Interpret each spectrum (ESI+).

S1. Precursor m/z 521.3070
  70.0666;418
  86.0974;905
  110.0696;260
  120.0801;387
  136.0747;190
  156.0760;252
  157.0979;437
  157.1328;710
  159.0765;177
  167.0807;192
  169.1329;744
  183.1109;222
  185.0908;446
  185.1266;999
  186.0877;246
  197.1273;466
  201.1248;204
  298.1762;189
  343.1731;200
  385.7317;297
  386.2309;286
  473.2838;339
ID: By mass alone: 120.0801 C8H10N+. No confident formula. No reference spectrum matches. Elutes at 3.8 min.

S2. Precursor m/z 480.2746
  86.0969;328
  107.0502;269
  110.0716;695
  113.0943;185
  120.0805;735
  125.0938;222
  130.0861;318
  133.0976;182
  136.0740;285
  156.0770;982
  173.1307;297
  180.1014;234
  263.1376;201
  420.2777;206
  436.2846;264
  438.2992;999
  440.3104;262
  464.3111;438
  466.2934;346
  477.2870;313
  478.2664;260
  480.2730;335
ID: Precursor loses CO2 to 436.2846. By mass alone: 120.0805 C8H10N+, 86.0969 C5H12N+. No confident formula. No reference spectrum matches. Elutes at 4.5 min.

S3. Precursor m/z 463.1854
  86.0967;62 "C5H12N+"
  110.0704;80
  114.0646;33
  120.0778;54 "C6H11NNa+"
  131.0853;41 "C10H11+"
  136.0621;43 "C7H8N2O+•"
  156.0726;37
  157.1345;33
  159.0908;60 "C10H11N2+"
  166.0869;40
  169.1045;33
  184.0809;33 "C5H14NO6+"
  194.1013;34 "C7H16NO5+"
  217.1215;36 "C14H17O2+"
  271.0593;52 "C15H11O5+"
  357.1167;49
  411.1209;33
  420.2896;37
  448.1601;40 "C23H25N2NaO6+•"
  461.2517;55
  461.2935;90
  463.1843;999 "precursor"
ID: Ion formula probably C24H28N2NaO6+. Another ion of the same compound would help confirm this. Confidence 0.77. Elutes at 4.7 min.

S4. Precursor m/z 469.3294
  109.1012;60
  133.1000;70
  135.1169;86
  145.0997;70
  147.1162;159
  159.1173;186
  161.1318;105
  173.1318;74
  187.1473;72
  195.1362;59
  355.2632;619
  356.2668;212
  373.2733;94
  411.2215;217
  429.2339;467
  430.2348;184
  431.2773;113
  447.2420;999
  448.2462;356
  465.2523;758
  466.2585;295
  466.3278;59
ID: By mass alone: 173.1318 C13H17+, 161.1318 C12H17+, 147.1162 C11H15+, 135.1169 C10H15+, 133.1000 C10H13+, 109.1012 C8H13+. No confident formula. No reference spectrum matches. Elutes at 5.4 min.

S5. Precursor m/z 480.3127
  75.0273;293
  92.0521;113 "C3H10NS+"
  197.1320;138 "C15H17+"
  209.1315;196 "C16H17+"
  211.1463;120 "C16H19+"
  227.1419;275 "C16H19O+"
  235.1454;132
  243.1401;125 "C13H23O2S+"
  253.1574;174 "C18H21O+"
  293.2221;128
  307.2416;131
  317.2295;409 "C21H33S+"
  318.2318;143
  335.2380;999 "C21H35OS+"
  336.2385;234
  353.2479;403
  354.2512;214
  426.2826;513 "C27H40NOS+ (3 H2O lost)"
  427.2911;144 "C27H41NOS+•"
  444.2912;408 "C27H42NO2S+ (2 H2O lost)"
  445.2939;237
  462.3027;382 "C27H44NO3S+ (H2O lost)"
ID: [M+H]+ of C27H45NO4S, probably CSCCNC(=O)CCC(C)C1CCC2C3C(=O)CC4CC(O)CCC4(C)C3CC(O)C12C. Likely class: Steroids and steroid derivatives. Confidence 0.74. Elutes at 5.7 min.
Ranked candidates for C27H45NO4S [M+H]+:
CSCCNC(=O)CCC(C)C1CCC2C3C(=O)CC4CC(O)CCC4(C)C3CC(O)C12C, p=74%
none of these, p=26%

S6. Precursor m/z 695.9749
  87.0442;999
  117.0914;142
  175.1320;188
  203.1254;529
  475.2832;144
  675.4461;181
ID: By mass alone: 117.0914 C6H13O2+, 87.0442 C4H7O2+. No confident formula. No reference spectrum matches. Elutes at 9.8 min.

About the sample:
Sample origin: Mus musculus
Mass spectrometer: maXis
Preparation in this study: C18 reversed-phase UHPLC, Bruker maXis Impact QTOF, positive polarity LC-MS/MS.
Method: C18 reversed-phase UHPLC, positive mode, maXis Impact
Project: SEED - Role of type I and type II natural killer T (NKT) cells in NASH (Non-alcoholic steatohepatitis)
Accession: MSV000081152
